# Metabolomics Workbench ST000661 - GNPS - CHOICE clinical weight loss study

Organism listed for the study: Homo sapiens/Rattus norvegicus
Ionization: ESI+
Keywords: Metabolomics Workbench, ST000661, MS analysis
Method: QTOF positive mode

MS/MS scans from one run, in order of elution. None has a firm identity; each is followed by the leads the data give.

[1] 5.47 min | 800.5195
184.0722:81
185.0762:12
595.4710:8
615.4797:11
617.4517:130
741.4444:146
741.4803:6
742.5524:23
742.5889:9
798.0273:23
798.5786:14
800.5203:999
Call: A weak lead: PC 36:6, C44H76NO8P, [M+Na]+. (p = 0.59)

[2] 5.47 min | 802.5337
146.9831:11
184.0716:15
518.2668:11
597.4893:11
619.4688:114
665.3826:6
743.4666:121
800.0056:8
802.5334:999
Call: Assigned ions: 743.4666 C41H69NaO8P+, 597.4893 C39H65O4+, 518.2668 C26H42NNaO6P+. Likely the lipid PC 36:5 (C44H78NO8P, [M+Na]+). (p = 0.86)

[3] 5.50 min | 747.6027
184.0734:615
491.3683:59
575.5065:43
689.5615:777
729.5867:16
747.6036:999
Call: A weak lead: SM 36:1;O3, C41H83N2O7P, [M+H]+. A better scan would help confirm this. (p = 0.58)

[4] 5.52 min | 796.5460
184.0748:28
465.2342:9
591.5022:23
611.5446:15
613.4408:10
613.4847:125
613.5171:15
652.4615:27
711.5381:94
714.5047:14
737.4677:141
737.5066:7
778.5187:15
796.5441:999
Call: Peaks explained: 737.5066 C40H75NaO8P+, 184.0748 C12H10NO+. The ion is C42H80NNaO9P+.

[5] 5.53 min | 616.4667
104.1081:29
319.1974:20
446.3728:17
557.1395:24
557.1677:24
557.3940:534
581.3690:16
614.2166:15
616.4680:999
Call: Likely the lipid LPC O-24:0 (C32H68NO6P, [M+Na]+). (p = 0.72)

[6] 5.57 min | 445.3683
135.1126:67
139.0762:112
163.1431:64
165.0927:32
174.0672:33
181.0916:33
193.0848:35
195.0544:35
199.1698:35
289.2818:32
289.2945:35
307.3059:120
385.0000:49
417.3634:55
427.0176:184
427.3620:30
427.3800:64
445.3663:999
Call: The ion is C29H49O3+. A better scan would help confirm this.

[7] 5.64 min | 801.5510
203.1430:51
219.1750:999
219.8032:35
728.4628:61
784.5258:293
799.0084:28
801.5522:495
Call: Fragment formulas: 784.5258 C48H70N3O6+, 728.4628 C44H62N3O6+, 219.1750 C15H23O+. Tentatively Irganox 3114, CC(C)(C)c1cc(Cn2c(=O)n(Cc3cc(C(C)(C)C)c(O)c(C(C)(C)C)c3)c(=O)n(Cc3cc(C(C)(C)C)c(O)c(C(C)(C)C)c3)c2=O)cc(C(C)(C)C)c1O (C48H69N3O6, [M+NH4]+). Likely class: Benzene and substituted derivatives. (p = 0.66).
Structure candidates for C48H69N3O6 [M+NH4]+, most likely first: Irganox 3114, CC(C)(C)c1cc(Cn2c(=O)n(Cc3cc(C(C)(C)C)c(O)c(C(C)(C)C)c3)c(=O)n(Cc3cc(C(C)(C)C)c(O)c(C(C)(C)C)c3)c2=O)cc(C(C)(C)C)c1O: 0.66; none of these: 0.34

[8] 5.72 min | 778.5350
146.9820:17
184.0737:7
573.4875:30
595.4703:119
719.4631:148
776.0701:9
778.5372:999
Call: Peaks explained: 719.4631 C39H69NaO8P+, 146.9820 C2H5NaO4P+. Best ion formula, uncertain: C42H78NNaO8P+. Likely class: Glycerophospholipids. (p = 0.51)

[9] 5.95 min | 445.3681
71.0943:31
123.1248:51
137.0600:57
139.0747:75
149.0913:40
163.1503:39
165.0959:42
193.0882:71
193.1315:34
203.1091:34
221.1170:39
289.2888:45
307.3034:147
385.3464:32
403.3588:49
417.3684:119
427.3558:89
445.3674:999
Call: The ion is C29H49O3+. A better scan would help confirm this.

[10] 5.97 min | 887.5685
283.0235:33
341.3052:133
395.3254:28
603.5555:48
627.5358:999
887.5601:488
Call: Assigned ions: 627.5358 C41H71O4+, 341.3052 C21H41O3+. A weak lead: PI 38:4, C47H83O13P, [M+H]+. (p = 0.63)

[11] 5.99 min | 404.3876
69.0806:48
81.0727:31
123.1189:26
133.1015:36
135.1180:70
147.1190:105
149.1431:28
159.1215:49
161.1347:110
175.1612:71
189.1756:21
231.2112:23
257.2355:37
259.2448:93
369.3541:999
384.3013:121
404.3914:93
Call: The ion is C27H50NO+. A better scan would help confirm this.

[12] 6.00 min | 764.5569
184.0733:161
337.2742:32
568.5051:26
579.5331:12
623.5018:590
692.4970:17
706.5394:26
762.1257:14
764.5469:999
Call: A weak lead: PC O-36:6, C44H78NO7P, [M+H]+. A better scan would help confirm this. (p = 0.68)

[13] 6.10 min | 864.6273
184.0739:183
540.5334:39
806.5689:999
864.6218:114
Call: Best ion formula, uncertain: C46H88NO13+. The selected precursor is its M+2 isotope peak.

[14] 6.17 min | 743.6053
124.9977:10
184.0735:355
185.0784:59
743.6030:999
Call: Likely the lipid SM 37:2;O2 (C42H83N2O6P, [M+H]+). A better scan would help confirm this. (p = 0.88)

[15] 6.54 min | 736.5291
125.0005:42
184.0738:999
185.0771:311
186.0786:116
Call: Ion C42H75NO7P+, likely [M+H]+ of C42H74NO7P; structure open. Likely class: Glycerophospholipids. (p = 0.82)
